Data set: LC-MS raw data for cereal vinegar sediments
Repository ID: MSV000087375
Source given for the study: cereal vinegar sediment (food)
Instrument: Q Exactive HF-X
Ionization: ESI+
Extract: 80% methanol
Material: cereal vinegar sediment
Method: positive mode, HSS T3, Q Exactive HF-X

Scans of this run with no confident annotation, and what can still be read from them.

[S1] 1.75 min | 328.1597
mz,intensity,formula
118.087,100,C5H12NO2+
72.082,66,C4H10N+
310.131,4,
282.109,4,
86.061,4,
196.073,4,
310.094,4,
70.066,4,
166.086,3,
-> Tentative composition C12H26NO9+. This ion alone may not settle the call.

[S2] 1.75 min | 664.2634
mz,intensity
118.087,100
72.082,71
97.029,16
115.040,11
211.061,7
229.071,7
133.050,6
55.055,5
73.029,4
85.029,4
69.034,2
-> Small ions: 133.050 C5H9O4+, 118.087 C5H12NO2+, 115.040 C5H7O3+, 97.029 C5H5O2+, 72.082 C4H10N+. Formula candidates: C25H46NO19+ (score 0.14, explains 93%).

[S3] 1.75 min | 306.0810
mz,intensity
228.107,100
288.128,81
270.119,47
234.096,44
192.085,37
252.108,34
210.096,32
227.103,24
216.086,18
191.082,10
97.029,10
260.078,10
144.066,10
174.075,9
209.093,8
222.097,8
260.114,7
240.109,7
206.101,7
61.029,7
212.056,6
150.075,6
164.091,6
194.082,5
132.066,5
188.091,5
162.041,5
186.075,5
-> Precursor loses CH2O2 to 260.078. Small ions: 144.066 C6H10NO3+, 132.066 C5H10NO3+, 97.029 C5H5O2+.

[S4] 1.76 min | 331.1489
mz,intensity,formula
331.153,100,C14H23N2O7+ (precursor)
313.141,29,C14H21N2O6+
70.066,16,C4H8N+
283.131,13,C13H19N2O5+
150.092,13,C9H12NO+
199.109,11,C9H15N2O3+
81.034,9,C5H5O+
97.029,9,C5H5O2+
199.091,7,
228.087,6,C10H14NO5+
187.108,6,C8H15N2O3+
198.986,6,
198.113,6,C10H16NO3+
170.082,5,C8H12NO3+
241.120,5,C11H17N2O4+
295.132,5,
128.071,5,C6H10NO2+
150.055,5,C8H8NO2+
214.108,5,C10H16NO4+
182.118,5,C10H16NO2+
271.131,5,C12H19N2O5+
99.045,4,C5H7O2+
314.130,4,
265.120,4,C13H17N2O4+
267.099,4,C12H15N2O5+
84.081,4,C5H10N+
180.103,4,C10H14NO2+
226.071,4,C10H12NO5+
-> Tentative composition C14H23N2O7+. This ion alone may not settle the call.

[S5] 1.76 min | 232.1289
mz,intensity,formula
214.071,100,
186.077,72,C8H12NO4+
214.108,58,
168.066,49,C8H10NO3+
72.082,43,C4H10N+
115.087,9,C5H11N2O+
70.066,9,C4H8N+
142.087,7,C7H12NO2+
112.076,7,C6H10NO+
196.097,7,
88.076,7,C4H10NO+
86.061,7,C4H8NO+
215.075,5,
143.082,5,C6H11N2O2+
186.110,5,
172.097,4,C8H14NO3+
158.081,4,C7H12NO3+
166.086,4,
128.071,4,C6H10NO2+
161.093,3,
143.058,3,
97.029,3,
153.055,3,
140.071,3,
215.111,3,
166.051,3,
187.080,3,
178.086,2,
-> Ion C9H18N3O4+, likely [M+H]+ of C9H17N3O4; structure open.

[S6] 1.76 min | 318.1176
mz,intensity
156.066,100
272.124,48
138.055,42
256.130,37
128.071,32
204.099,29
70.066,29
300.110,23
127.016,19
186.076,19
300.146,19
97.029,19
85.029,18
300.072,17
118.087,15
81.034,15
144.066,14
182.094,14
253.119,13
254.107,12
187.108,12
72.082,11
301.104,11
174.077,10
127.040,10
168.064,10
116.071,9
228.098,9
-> Precursor loses C5H8O4 to 186.076, C6H10O5 to 156.066, C6H12O6 to 138.055. Small ions: 174.077 C7H12NO4+, 156.066 C7H10NO3+, 144.066 C6H10NO3+, 138.055 C7H8NO2+, 128.071 C6H10NO2+, 127.040 C6H7O3+, 118.087 C5H12NO2+, 116.071 C5H10NO2+, 97.029 C5H5O2+, 85.029 C4H5O2+, 81.034 C5H5O+, 72.082 C4H10N+, 70.066 C4H8N+. Often a marker: 70.066 (proline immonium); isomers are possible.

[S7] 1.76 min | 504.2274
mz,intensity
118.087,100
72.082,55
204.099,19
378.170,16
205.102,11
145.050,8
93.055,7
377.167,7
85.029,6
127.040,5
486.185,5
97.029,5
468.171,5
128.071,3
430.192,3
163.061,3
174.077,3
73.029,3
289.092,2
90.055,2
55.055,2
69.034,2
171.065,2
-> Small ions: 145.050 C6H9O4+, 127.040 C6H7O3+, 118.087 C5H12NO2+, 93.055 C3H9O3+, 85.029 C4H5O2+, 72.082 C4H10N+.

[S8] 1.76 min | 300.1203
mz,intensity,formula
184.074,100,C5H15NO4P+
282.097,13,
97.029,10,C5H5O2+
133.050,9,C5H9O4+
115.040,8,C5H7O3+
104.108,8,C5H14NO+
73.029,7,C3H5O2+
268.083,6,
124.040,4,C6H6NO2+
103.040,4,
85.029,4,
86.097,4,
57.034,3,
254.114,3,
211.060,3,
229.071,2,
70.066,2,
213.124,2,
69.034,2,
138.055,2,
-> Probably LPC 2:0, C10H22NO7P, as [M+H]+. A better scan would help confirm this.

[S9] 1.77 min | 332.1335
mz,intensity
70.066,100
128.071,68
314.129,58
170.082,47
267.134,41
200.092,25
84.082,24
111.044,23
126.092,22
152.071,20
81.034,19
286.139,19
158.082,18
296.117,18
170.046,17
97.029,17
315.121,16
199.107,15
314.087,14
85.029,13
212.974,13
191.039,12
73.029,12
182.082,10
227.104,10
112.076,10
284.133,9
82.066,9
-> Precursor loses C5H8O4 to 200.092, C6H10O5 to 170.082, C6H12O6 to 152.071. Small ions: 170.082 C8H12NO3+, 158.082 C7H12NO3+, 152.071 C8H10NO2+, 128.071 C6H10NO2+, 126.092 C7H12NO+, 112.076 C6H10NO+, 111.044 C6H7O2+, 97.029 C5H5O2+, 85.029 C4H5O2+, 82.066 C5H8N+, 73.029 C3H5O2+, 70.066 C4H8N+. Often a marker: 70.066 (proline immonium); isomers are possible.

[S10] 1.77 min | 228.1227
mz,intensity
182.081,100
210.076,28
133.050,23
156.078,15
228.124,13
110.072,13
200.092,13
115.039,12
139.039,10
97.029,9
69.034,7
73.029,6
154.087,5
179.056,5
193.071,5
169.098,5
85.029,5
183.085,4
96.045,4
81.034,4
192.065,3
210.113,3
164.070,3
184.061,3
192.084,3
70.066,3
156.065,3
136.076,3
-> Tentative composition C11H18NO4+. The call may need more than this one scan.

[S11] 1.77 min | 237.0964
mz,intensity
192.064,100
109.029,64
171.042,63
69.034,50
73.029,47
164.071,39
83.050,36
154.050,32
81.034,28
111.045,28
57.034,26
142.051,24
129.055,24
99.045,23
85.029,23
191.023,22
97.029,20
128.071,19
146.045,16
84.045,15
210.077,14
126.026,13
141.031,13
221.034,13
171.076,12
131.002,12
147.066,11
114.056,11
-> Precursor loses C6H12O6 to 57.034. Small ions: 154.050 C7H8NO3+, 147.066 C6H11O4+, 142.051 C6H8NO3+, 129.055 C6H9O3+, 128.071 C6H10NO2+, 114.056 C5H8NO2+, 111.045 C6H7O2+, 109.029 C6H5O2+, 99.045 C5H7O2+, 97.029 C5H5O2+, 85.029 C4H5O2+, 84.045 C4H6NO+, 83.050 C5H7O+, 81.034 C5H5O+, 73.029 C3H5O2+, 69.034 C4H5O+. Often a marker: 84.045 (glutamate or glutamine fragment); isomers are possible.

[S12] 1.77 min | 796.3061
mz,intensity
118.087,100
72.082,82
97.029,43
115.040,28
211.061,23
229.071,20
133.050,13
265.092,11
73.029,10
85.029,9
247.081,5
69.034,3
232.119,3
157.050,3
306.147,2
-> Small ions: 133.050 C5H9O4+, 118.087 C5H12NO2+, 115.040 C5H7O3+, 97.029 C5H5O2+, 85.029 C4H5O2+, 73.029 C3H5O2+, 72.082 C4H10N+.

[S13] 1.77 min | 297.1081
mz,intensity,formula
297.109,100,C13H17N2O6+ (precursor)
122.061,12,C7H8NO+
84.082,12,C5H10N+
126.092,8,C7H12NO+
280.093,7,
136.062,7,
190.062,5,
279.134,5,
253.092,4,
279.102,4,
110.060,4,C6H8NO+
262.082,4,
142.087,4,C7H12NO2+
128.071,3,C6H10NO2+
251.104,3,C12H15N2O4+
168.066,3,C8H10NO3+
253.119,3,C12H17N2O4+
150.056,2,C8H8NO2+
244.072,2,
97.029,2,C5H5O2+
176.108,2,C11H14NO+
206.069,2,C10H10N2O3+•
207.113,2,C11H15N2O2+
126.055,2,C6H8NO2+
156.102,2,C8H14NO2+
96.045,2,C5H6NO+
70.066,2,C4H8N+
225.124,2,C11H17N2O3+
-> Ion C13H17N2O6+, likely [M+H]+ of C13H16N2O6; structure open.

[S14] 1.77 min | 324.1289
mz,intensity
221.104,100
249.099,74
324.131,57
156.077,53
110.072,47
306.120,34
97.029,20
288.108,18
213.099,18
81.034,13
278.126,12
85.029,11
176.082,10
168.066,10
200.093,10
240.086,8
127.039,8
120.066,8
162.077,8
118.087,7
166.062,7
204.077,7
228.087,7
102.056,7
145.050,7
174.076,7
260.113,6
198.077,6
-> Tentative composition C12H22NO9+. This ion alone may not settle the call.

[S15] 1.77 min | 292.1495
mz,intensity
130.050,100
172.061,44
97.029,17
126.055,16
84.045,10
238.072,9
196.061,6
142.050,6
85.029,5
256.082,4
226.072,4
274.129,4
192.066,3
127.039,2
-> Small ions: 142.050 C6H8NO3+, 130.050 C5H8NO3+, 126.055 C6H8NO2+, 97.029 C5H5O2+, 84.045 C4H6NO+.

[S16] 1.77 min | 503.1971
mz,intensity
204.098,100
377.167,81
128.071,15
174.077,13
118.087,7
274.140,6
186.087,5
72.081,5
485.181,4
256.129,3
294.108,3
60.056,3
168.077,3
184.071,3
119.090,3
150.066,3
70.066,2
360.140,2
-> Small ions: 174.077 C7H12NO4+, 128.071 C6H10NO2+, 118.087 C5H12NO2+.

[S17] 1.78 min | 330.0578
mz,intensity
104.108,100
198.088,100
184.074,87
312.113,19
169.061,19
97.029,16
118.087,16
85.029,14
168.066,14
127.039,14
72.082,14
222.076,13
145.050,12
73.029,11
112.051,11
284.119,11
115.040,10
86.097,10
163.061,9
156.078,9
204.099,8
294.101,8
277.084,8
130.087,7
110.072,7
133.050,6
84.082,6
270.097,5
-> Small ions: 169.061 C7H9N2O3+, 168.066 C8H10NO3+, 163.061 C6H11O5+, 156.078 C6H10N3O2+, 145.050 C6H9O4+, 130.087 C6H12NO2+, 127.039 C6H7O3+, 118.087 C5H12NO2+, 115.040 C5H7O3+, 112.051 C4H6N3O+, 110.072 C5H8N3+, 104.108 C5H14NO+, 97.029 C5H5O2+, 86.097 C5H12N+, 85.029 C4H5O2+, 84.082 C5H10N+, 73.029 C3H5O2+, 72.082 C4H10N+. Often a marker: 104.108 (choline); isomers are possible. Formula candidates: C12H16N3O4S2+ (score 0.12, explains 88%).

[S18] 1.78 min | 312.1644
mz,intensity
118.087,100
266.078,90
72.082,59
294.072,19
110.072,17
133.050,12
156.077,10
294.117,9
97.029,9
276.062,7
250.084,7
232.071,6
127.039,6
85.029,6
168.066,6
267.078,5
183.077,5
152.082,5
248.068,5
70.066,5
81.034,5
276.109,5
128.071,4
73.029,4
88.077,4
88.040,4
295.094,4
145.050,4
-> Small ions: 168.066 C8H10NO3+, 156.077 C6H10N3O2+, 133.050 C5H9O4+, 127.039 C6H7O3+, 118.087 C5H12NO2+, 110.072 C5H8N3+, 97.029 C5H5O2+, 85.029 C4H5O2+, 72.082 C4H10N+. Often a marker: 110.072 (histidine immonium); isomers are possible.

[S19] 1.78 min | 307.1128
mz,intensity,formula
132.066,100,C5H10NO3+
289.134,86,
229.109,71,
261.108,55,C10H17N2O6+
271.122,44,
146.081,36,C6H12NO3+
227.104,35,C10H15N2O4+
235.099,32,
86.061,29,C4H8NO+
100.076,27,C5H10NO+
253.110,26,
191.082,25,C10H11N2O2+
117.055,22,C5H9O3+
193.087,20,
211.098,20,
228.107,18,
290.124,18,
233.093,18,
97.029,16,C5H5O2+
217.085,16,
209.094,15,
99.044,14,C5H7O2+
127.039,12,C6H7O3+
243.099,12,C10H15N2O5+
251.104,11,
148.061,11,C5H10NO4+
174.076,11,C7H12NO4+
269.113,9,
-> Ion C11H19N2O8+, likely [M+H]+ of C11H18N2O8; structure open.
